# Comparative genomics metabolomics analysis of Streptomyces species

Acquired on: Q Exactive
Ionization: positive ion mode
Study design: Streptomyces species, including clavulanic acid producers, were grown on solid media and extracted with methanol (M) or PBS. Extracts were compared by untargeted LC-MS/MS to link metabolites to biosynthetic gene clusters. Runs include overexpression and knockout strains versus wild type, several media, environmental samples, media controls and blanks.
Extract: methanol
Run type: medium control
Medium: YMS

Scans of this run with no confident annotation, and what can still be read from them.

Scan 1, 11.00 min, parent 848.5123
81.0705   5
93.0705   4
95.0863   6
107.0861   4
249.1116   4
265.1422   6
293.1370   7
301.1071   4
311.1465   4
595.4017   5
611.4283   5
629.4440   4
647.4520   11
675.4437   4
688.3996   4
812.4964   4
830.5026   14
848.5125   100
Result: Neutral losses: H2O to 830.5026. Small ions: 107.0861 C8H11+, 93.0705 C7H9+, 81.0705 C6H9+.

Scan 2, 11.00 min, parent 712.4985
81.0705   26 "C6H9+"
93.0705   32 "C7H9+"
95.0859   39 "C7H11+"
107.0859   59 "C8H11+"
109.1015   100 "C8H13+"
110.1049   41
121.1014   44 "C9H13+"
123.0808   40 "C8H11O+"
125.0963   57 "C8H13O+"
127.1119   40 "C8H15O+"
133.1012   38 "C10H13+"
139.1119   96 "C9H15O+"
153.0911   40 "C9H13O2+"
419.3152   27 "C26H43O4+"
420.3198   44
421.3228   37
629.4360   56
647.4487   50
Result: [M+NH4]+ of C39H66O10; a weak lead is CC1CC(C)C(O)(CO)OC1C1CC(C)C(C2(C)CCC(C3(C)CC(C)C4(OC(CC5CCC(C)C(C(C)C(=O)O)O5)CCC4C)O3)O2)O1 or something close to it.
Possible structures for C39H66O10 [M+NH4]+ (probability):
- CC1CC(C)C(O)(CO)OC1C1CC(C)C(C2(C)CCC(C3(C)CC(C)C4(OC(CC5CCC(C)C(C(C)C(=O)O)O5)CCC4C)O3)O2)O1: 0.07
- COC1CC(CC2CCC(C)C(C(C)C(=O)O)O2)OC2(OC(C)(C3CCC(C)(C4OC(C5OC(O)C(C)CC5C)CC4C)O3)CC2C)C1C: 0.06
- not listed: 0.87

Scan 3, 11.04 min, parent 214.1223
79.0548   8 "C6H7+"
80.0500   4 "C5H6N+"
91.0547   31 "C7H7+"
98.9846   6
103.0546   26 "C8H7+"
105.0702   6 "C8H9+"
107.0495   16 "C7H7O+"
121.0651   4
131.0493   19 "C9H7O+"
143.0853   5 "C11H11+"
153.0698   7 "C12H9+"
155.0727   3
168.0807   20 "C12H10N+"
170.0963   100 "C12H12N+"
175.0157   7
188.0707   5
188.1058   6
201.1274   5
Result: Likely formula C14H15NO ([M+H]+, ion C14H16NO+).

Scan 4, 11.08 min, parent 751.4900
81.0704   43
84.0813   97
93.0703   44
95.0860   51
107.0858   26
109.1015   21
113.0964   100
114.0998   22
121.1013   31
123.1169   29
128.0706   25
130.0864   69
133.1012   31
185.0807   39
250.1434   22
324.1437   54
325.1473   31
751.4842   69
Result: Small ions: 133.1012 C10H13+, 130.0864 C6H12NO2+, 128.0706 C6H10NO2+, 123.1169 C9H15+, 121.1013 C9H13+, 113.0964 C7H13O+, 109.1015 C8H13+, 107.0858 C8H11+, 95.0860 C7H11+, 93.0703 C7H9+, 84.0813 C5H10N+, 81.0704 C6H9+. Commonly read as 84.0813 (lysine or pipecolate immonium), though other structures fit.

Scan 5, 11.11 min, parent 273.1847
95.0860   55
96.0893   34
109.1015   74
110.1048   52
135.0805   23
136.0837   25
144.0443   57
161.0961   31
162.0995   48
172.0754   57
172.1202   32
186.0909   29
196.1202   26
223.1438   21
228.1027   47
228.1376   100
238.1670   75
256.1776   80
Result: Composition C18H25O2+; not identified further. A better scan would help confirm this. Some main peaks are unassigned, so the spectrum may be mixed.

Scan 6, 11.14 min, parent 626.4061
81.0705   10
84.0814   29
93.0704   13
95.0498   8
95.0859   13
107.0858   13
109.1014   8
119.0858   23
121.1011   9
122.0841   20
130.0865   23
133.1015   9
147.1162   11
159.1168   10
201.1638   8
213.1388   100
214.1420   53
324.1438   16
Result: Small ions: 159.1168 C12H15+, 133.1015 C10H13+, 130.0865 C6H12NO2+, 121.1011 C9H13+, 119.0858 C9H11+, 109.1014 C8H13+, 107.0858 C8H11+, 95.0859 C7H11+, 95.0498 C6H7O+, 93.0704 C7H9+, 84.0814 C5H10N+, 81.0705 C6H9+. Commonly read as 84.0814 (lysine or pipecolate immonium), though other structures fit.

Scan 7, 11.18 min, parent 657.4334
81.0704   27 "C6H9+"
93.0704   23 "C7H9+"
95.0859   24 "C7H11+"
99.0808   25 "C6H11O+"
107.0859   100 "C8H11+"
108.0892   22
109.0649   22 "C7H9O+"
109.1016   36 "C8H13+"
119.0858   23 "C9H11+"
121.1016   21 "C9H13+"
123.0807   53 "C8H11O+"
125.0964   74 "C8H13O+"
135.0804   23 "C9H11O+"
149.0961   78 "C10H13O+"
150.0999   28
153.0910   37 "C9H13O2+"
157.1221   30 "C9H17O2+"
167.1068   23 "C10H15O2+"
Result: [M+H]+ of C39H60O8; a weak lead is C=CC=CCCC1OC2CCC3(C)OC4C(O)CC5(C)OC(CCC=C(C)C(C)=CC=O)C(C)CC5OC4CC3OC2CCC1(C)O or something close to it.
Possible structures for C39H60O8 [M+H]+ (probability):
- C=CC=CCCC1OC2CCC3(C)OC4C(O)CC5(C)OC(CCC=C(C)C(C)=CC=O)C(C)CC5OC4CC3OC2CCC1(C)O: 0.17
- C=CC=CCCC1CC(C)(O)CC2OC3CC4OC5CC(C)C(CCC=C(C)C(C)=CC=O)OC5(C)CC(O)C4OC3(C)CCC2O1: 0.10
- not listed: 0.73

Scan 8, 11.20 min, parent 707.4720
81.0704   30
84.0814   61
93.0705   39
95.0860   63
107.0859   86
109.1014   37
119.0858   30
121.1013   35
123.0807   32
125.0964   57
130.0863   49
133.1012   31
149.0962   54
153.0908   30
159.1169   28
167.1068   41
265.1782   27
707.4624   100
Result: Small ions: 159.1169 C12H15+, 149.0962 C10H13O+, 133.1012 C10H13+, 130.0863 C6H12NO2+, 125.0964 C8H13O+, 123.0807 C8H11O+, 121.1013 C9H13+, 119.0858 C9H11+, 109.1014 C8H13+, 107.0859 C8H11+, 95.0860 C7H11+, 93.0705 C7H9+, 84.0814 C5H10N+, 81.0704 C6H9+. Commonly read as 84.0814 (lysine or pipecolate immonium), though other structures fit.

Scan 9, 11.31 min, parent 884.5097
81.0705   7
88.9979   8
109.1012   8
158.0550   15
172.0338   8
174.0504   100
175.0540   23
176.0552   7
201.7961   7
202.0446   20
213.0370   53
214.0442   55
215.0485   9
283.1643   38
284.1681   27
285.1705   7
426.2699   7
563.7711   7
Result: Small ions: 109.1012 C8H13+, 81.0705 C6H9+.

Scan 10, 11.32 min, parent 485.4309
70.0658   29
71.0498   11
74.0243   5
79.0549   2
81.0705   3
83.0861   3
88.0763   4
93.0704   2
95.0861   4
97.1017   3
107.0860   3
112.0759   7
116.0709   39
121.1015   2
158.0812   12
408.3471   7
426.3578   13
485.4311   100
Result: Neutral losses: C3H9N to 426.3578. Small ions: 158.0812 C7H12NO3+, 121.1015 C9H13+, 116.0709 C5H10NO2+, 112.0759 C6H10NO+, 107.0860 C8H11+, 97.1017 C7H13+, 95.0861 C7H11+, 88.0763 C4H10NO+, 83.0861 C6H11+, 81.0705 C6H9+, 74.0243 C2H4NO2+.

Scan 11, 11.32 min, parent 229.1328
70.0658   2 "C4H8N+"
91.0547   2 "C7H7+"
118.0654   2 "C8H8N+"
145.0760   12 "C9H9N2+"
145.1004   1
169.0757   3 "C11H9N2+"
171.0915   2 "C11H11N2+"
172.0759   2 "C11H10NO+"
172.0992   2
173.0816   5
177.1035   1 "C10H13N2O+"
187.0864   2 "C11H11N2O+"
199.0868   4 "C12H11N2O+"
200.0944   25 "C12H12N2O+•"
201.1022   4 "C12H13N2O+"
211.1236   6 "C14H15N2+"
214.1101   2
229.1337   100 "precursor"
Result: Tentative composition C14H17N2O+. The call may need more than this one scan.
Possible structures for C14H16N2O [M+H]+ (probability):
- Aureusimine B, CC(C)c1ncc(Cc2ccccc2)[nH]c1=O: 0.38
- not listed: 0.62

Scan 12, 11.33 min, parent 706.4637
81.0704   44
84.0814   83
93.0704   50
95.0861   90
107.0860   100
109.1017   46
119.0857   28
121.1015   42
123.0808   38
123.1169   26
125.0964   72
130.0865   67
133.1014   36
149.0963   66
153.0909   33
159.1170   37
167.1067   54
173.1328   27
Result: Small ions: 173.1328 C13H17+, 159.1170 C12H15+, 149.0963 C10H13O+, 133.1014 C10H13+, 130.0865 C6H12NO2+, 125.0964 C8H13O+, 123.1169 C9H15+, 123.0808 C8H11O+, 121.1015 C9H13+, 119.0857 C9H11+, 109.1017 C8H13+, 107.0860 C8H11+, 95.0861 C7H11+, 93.0704 C7H9+, 84.0814 C5H10N+, 81.0704 C6H9+. Commonly read as 84.0814 (lysine or pipecolate immonium), though other structures fit. Candidate ion formulas, none certain: C38H64N3O9+ 0.43; C36H69NO10P+ 0.29.

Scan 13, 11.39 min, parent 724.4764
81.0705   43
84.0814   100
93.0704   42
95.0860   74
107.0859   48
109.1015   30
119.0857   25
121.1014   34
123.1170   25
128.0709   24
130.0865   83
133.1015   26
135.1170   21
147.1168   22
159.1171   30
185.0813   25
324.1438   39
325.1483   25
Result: Small ions: 159.1171 C12H15+, 147.1168 C11H15+, 135.1170 C10H15+, 133.1015 C10H13+, 130.0865 C6H12NO2+, 128.0709 C6H10NO2+, 123.1170 C9H15+, 121.1014 C9H13+, 119.0857 C9H11+, 109.1015 C8H13+, 107.0859 C8H11+, 95.0860 C7H11+, 93.0704 C7H9+, 84.0814 C5H10N+, 81.0705 C6H9+. Commonly read as 84.0814 (lysine or pipecolate immonium), though other structures fit. Candidate ion formulas, none certain: C43H66NO8+ 0.09.

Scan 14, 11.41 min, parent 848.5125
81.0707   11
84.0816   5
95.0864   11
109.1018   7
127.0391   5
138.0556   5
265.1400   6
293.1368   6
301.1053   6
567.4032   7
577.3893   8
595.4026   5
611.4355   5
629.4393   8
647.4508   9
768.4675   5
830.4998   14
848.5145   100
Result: Small ions: 138.0556 C7H8NO2+, 127.0391 C6H7O3+, 109.1018 C8H13+.

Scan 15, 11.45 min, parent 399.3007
81.0706   13 "C6H9+"
83.0862   5 "C6H11+"
93.0704   7 "C7H9+"
95.0861   15 "C7H11+"
105.0703   8 "C8H9+"
107.0859   7 "C8H11+"
109.1016   12 "C8H13+"
119.0858   6 "C9H11+"
121.1014   6 "C9H13+"
133.1012   5 "C10H13+"
147.1167   5 "C11H15+"
181.1336   86 "C10H17N2O+"
203.1431   10 "C14H19O+"
219.1744   65 "C15H23O+"
252.1206   6
371.3060   12 "C24H39N2O+"
381.3163   7
399.3003   100 "precursor"
Result: Tentative composition C25H39N2O2+.

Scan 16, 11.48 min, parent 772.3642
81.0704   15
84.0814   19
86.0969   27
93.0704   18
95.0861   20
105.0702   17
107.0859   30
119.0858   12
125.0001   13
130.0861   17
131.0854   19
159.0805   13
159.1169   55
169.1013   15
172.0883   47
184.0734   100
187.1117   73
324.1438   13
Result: Small ions: 169.1013 C13H13+, 159.1169 C12H15+, 131.0854 C10H11+, 130.0861 C6H12NO2+, 119.0858 C9H11+, 107.0859 C8H11+, 105.0702 C8H9+, 95.0861 C7H11+, 93.0704 C7H9+, 86.0969 C5H12N+, 84.0814 C5H10N+, 81.0704 C6H9+. Commonly read as 84.0814 (lysine or pipecolate immonium), though other structures fit.

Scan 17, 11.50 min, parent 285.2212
81.0705   59 "C6H9+"
85.0654   32 "C5H9O+"
95.0860   66 "C7H11+"
109.1015   29 "C8H13+"
112.0396   34
117.0701   33 "C9H9+"
122.0840   44
129.0700   65 "C10H9+"
131.0856   57 "C10H11+"
145.1012   52 "C11H13+"
157.1012   67 "C12H13+"
169.1013   33 "C13H13+"
171.1169   62 "C13H15+"
174.0219   32
183.1169   41 "C14H15+"
201.1636   42 "C15H21+"
229.1450   100
267.2090   55
Result: Composition C20H29O+; not identified further.

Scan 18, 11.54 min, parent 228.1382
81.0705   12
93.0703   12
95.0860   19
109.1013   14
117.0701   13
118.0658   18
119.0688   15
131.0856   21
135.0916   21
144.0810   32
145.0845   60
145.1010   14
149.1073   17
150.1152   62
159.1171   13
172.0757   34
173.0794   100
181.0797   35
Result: Tentative composition C15H18NO+. The call may need more than this one scan. Some main peaks are unassigned, so the spectrum may be mixed.

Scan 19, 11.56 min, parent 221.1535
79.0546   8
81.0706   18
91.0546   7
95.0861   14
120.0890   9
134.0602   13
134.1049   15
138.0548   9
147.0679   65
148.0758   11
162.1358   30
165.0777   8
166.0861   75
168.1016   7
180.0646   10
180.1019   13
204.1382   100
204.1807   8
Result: Tentative composition C14H21O2+. The call may need more than this one scan. Some main peaks are unassigned, so the spectrum may be mixed.

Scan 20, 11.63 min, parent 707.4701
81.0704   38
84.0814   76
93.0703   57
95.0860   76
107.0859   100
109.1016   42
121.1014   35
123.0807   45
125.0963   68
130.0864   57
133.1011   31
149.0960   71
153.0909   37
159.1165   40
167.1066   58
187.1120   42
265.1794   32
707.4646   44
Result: Small ions: 149.0960 C10H13O+, 133.1011 C10H13+, 130.0864 C6H12NO2+, 125.0963 C8H13O+, 123.0807 C8H11O+, 121.1014 C9H13+, 109.1016 C8H13+, 107.0859 C8H11+, 95.0860 C7H11+, 93.0703 C7H9+, 84.0814 C5H10N+, 81.0704 C6H9+. Commonly read as 84.0814 (lysine or pipecolate immonium), though other structures fit.

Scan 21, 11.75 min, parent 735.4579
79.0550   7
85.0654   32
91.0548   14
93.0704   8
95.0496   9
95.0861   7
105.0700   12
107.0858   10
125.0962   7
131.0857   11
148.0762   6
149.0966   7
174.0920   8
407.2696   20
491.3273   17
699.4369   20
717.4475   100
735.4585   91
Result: Neutral losses: H2O to 717.4475, 2 H2O to 699.4369. Candidate ion formulas, none certain: C43H63N2O8+ 0.68. Top candidate: [M+H]+ of C43H62N2O8. If C43H63N2O8+: peaks explained: 717.4475 C43H61N2O7+, 699.4369 C43H59N2O6+, 491.3273 C31H43N2O3+, 407.2696 C26H35N2O2+, 174.0920 C11H12NO+, 149.0966 C10H13O+, 148.0762 C9H10NO+, 131.0857 C10H11+, 125.0962 C8H13O+, 107.0858 C8H11+, 105.0700 C8H9+, 95.0861 C7H11+, 95.0496 C6H7O+, 93.0704 C7H9+, 91.0548 C7H7+, 85.0654 C5H9O+, 79.0550 C6H7+.

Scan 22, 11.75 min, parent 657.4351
81.0705   25 "C6H9+"
93.0704   26 "C7H9+"
95.0860   28 "C7H11+"
105.0701   23 "C8H9+"
107.0859   98 "C8H11+"
108.0893   27
109.0653   24 "C7H9O+"
109.1016   82 "C8H13+"
121.1013   26 "C9H13+"
123.0807   50 "C8H11O+"
125.0964   76 "C8H13O+"
127.1120   24 "C8H15O+"
133.1013   34 "C10H13+"
135.0804   26 "C9H11O+"
149.0962   100 "C10H13O+"
150.0997   33
153.0910   41 "C9H13O2+"
159.1170   30 "C12H15+"
Result: [M+H]+ of C39H60O8; a weak lead is C=CC=CCCC1OC2CCC3(C)OC4C(O)CC5(C)OC(CCC=C(C)C(C)=CC=O)C(C)CC5OC4CC3OC2CCC1(C)O or something close to it.
Possible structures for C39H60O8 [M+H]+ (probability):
- C=CC=CCCC1OC2CCC3(C)OC4C(O)CC5(C)OC(CCC=C(C)C(C)=CC=O)C(C)CC5OC4CC3OC2CCC1(C)O: 0.17
- C=CC=CCCC1CC(C)(O)CC2OC3CC4OC5CC(C)C(CCC=C(C)C(C)=CC=O)OC5(C)CC(O)C4OC3(C)CCC2O1: 0.10
- not listed: 0.73

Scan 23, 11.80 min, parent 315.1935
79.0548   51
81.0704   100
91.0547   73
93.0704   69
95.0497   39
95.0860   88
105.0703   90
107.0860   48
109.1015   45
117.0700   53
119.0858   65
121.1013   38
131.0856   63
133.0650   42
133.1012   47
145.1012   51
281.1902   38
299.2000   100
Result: Small ions: 145.1012 C11H13+, 133.1012 C10H13+, 131.0856 C10H11+, 121.1013 C9H13+, 119.0858 C9H11+, 117.0700 C9H9+, 109.1015 C8H13+, 107.0860 C8H11+, 105.0703 C8H9+, 95.0860 C7H11+, 95.0497 C6H7O+, 93.0704 C7H9+, 91.0547 C7H7+, 81.0704 C6H9+, 79.0548 C6H7+. Commonly read as 91.0547 (benzyl or tropylium), though other structures fit.

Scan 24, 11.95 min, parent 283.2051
81.0705   29 "C6H9+"
91.0547   24 "C7H7+"
95.0860   29 "C7H11+"
105.0702   29 "C8H9+"
117.0701   30 "C9H9+"
129.0701   42 "C10H9+"
131.0857   54 "C10H11+"
141.0698   29 "C11H9+"
145.1012   34 "C11H13+"
155.0855   25 "C12H11+"
157.1012   33 "C12H13+"
169.1011   38 "C13H13+"
171.1168   37 "C13H15+"
183.1170   51 "C14H15+"
197.1326   27 "C15H17+"
201.1273   27 "C14H17O+"
201.1640   27 "C15H21+"
267.2107   100
Result: Composition C20H27O+; not identified further.

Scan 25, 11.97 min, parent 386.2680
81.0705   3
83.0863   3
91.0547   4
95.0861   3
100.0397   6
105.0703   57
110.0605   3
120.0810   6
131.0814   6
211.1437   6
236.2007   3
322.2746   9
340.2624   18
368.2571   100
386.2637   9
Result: Tentative composition C24H36NO3+.
